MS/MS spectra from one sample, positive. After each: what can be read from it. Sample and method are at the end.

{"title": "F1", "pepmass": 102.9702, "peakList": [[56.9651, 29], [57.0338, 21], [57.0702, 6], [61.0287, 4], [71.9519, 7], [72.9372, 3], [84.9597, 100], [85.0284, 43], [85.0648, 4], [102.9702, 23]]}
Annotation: Reads as inorganic or metal-containing ion. This scan alone may not settle the call. It comes off at 2.1 min.

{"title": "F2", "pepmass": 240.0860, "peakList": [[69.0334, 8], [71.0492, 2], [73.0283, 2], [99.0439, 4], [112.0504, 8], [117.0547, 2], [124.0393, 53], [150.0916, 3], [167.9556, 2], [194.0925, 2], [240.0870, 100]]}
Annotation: [M]+ of C11H14NO5; a weak lead is O=C(O)c1ccc[n+](C2CC(O)C(CO)O2)c1 or something close to it. Class: Pyridines and derivatives. It comes off at 2.1 min.
Possible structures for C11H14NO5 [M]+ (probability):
O=C(O)c1ccc[n+](C2CC(O)C(CO)O2)c1 0.39
O=C(O)c1ccc[n+](C2COC(CO)C2O)c1 (in silico) 0.03
not listed 0.58

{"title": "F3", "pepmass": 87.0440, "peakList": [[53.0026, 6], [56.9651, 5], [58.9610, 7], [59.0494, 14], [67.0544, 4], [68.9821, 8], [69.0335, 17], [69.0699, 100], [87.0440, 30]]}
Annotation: Ion formula C4H7O2+; adduct and structure open. This scan alone may not settle the call. It comes off at 2.1 min.

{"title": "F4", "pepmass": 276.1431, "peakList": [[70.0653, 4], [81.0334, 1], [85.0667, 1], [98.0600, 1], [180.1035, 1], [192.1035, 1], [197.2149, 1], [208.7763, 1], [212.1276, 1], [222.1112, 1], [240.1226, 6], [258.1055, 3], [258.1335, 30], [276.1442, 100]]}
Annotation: Tentative composition C12H22NO6+. This scan alone may not settle the call. It comes off at 2.1 min.

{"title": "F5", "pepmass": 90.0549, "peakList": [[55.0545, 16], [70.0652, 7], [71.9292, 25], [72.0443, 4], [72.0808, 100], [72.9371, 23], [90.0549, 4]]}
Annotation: Ion formula C3H8NO2+; adduct and structure open. Some main peaks are unassigned, so the spectrum may be mixed. It comes off at 2.1 min.

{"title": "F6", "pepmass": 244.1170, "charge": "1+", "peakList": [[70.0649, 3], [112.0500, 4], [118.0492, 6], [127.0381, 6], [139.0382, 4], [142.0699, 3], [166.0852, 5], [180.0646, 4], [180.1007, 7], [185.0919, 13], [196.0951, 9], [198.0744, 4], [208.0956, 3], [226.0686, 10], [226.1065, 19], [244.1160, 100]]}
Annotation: Losses from the precursor: H2O to 226.1065, 2 H2O to 208.0956, C2H6O to 198.0744, CH2O2 + H2O to 180.1007. Fragments with one fitting formula: 112.0500 C4H6N3O+, 70.0649 C4H8N+. Commonly read as 70.0649 (proline immonium), though other structures fit. It comes off at 2.2 min.

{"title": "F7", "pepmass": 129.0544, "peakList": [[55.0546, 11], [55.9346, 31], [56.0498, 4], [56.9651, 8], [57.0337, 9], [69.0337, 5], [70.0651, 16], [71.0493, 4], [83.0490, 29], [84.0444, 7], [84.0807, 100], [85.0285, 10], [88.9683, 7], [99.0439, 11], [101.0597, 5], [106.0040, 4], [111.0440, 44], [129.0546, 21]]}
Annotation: Losses from the precursor: H2O to 111.0440, CH2O to 99.0439, CH2O2 to 83.0490, C2H2O3 to 55.0546. Fragments with one fitting formula: 111.0440 C6H7O2+, 83.0490 C5H7O+, 55.0546 C4H7+. It comes off at 2.2 min.

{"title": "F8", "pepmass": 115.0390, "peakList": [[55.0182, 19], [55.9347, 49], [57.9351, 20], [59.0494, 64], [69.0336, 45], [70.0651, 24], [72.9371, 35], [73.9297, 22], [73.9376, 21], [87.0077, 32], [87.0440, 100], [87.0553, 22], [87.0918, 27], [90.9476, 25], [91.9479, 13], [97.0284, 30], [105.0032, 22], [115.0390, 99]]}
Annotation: Losses from the precursor: H2O to 97.0284, CO to 87.0440, C2H4 to 87.0077, CH2O2 to 69.0336. Fragments with one fitting formula: 87.0440 C4H7O2+, 69.0336 C4H5O+, 59.0494 C3H7O+. It comes off at 2.2 min.

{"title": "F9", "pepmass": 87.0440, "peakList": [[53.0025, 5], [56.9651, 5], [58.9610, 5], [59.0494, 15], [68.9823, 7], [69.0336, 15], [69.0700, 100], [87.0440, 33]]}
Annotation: Ion formula C4H7O2+; adduct and structure open. This scan alone may not settle the call. It comes off at 2.2 min.

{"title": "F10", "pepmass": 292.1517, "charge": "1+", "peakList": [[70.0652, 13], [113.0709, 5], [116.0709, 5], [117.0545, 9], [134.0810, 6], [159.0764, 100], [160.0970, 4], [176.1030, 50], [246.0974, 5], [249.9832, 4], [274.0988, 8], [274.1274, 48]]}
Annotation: Fragments with one fitting formula: 159.0764 C6H11N2O3+, 117.0545 C5H9O3+, 70.0652 C4H8N+. It comes off at 2.3 min.

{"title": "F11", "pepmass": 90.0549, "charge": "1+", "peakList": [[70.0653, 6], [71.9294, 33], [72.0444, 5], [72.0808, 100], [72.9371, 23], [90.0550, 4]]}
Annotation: Tentative composition C3H8NO2+. May be an in-source fragment. Some main peaks are unassigned, so the spectrum may be mixed. It comes off at 2.3 min.

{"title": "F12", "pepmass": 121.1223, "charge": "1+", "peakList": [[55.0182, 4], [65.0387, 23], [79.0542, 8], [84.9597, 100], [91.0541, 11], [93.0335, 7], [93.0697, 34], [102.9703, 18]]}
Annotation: Tentative composition C6H17O2+. This ion alone may not settle the call. Some main peaks are unassigned, so the spectrum may be mixed. It comes off at 2.3 min.

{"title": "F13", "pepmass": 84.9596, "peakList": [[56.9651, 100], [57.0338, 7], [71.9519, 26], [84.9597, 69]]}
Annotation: Losses from the precursor: CO to 56.9651. It comes off at 2.3 min.

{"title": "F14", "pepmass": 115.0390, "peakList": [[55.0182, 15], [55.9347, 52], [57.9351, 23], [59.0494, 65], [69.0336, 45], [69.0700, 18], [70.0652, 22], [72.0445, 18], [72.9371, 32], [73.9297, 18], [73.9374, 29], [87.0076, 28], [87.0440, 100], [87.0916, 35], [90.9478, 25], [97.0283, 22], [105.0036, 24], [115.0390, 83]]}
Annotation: Losses from the precursor: H2O to 97.0283, CO to 87.0440, C2H4 to 87.0076, CH2O2 to 69.0336. Fragments with one fitting formula: 87.0440 C4H7O2+, 69.0336 C4H5O+, 59.0494 C3H7O+. It comes off at 2.3 min.

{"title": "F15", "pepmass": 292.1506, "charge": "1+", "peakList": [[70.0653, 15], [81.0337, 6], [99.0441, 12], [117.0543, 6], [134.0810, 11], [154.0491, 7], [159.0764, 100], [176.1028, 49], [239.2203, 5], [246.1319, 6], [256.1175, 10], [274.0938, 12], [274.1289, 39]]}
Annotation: Fragments with one fitting formula: 159.0764 C6H11N2O3+, 99.0441 C5H7O2+, 70.0653 C4H8N+. Commonly read as 70.0653 (proline immonium), though other structures fit. It comes off at 2.4 min.

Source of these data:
Organism: Homo sapiens
Treatment: vegan diet
Material: stool
Method: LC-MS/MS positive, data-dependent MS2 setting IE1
Extract: lyophilized
Project: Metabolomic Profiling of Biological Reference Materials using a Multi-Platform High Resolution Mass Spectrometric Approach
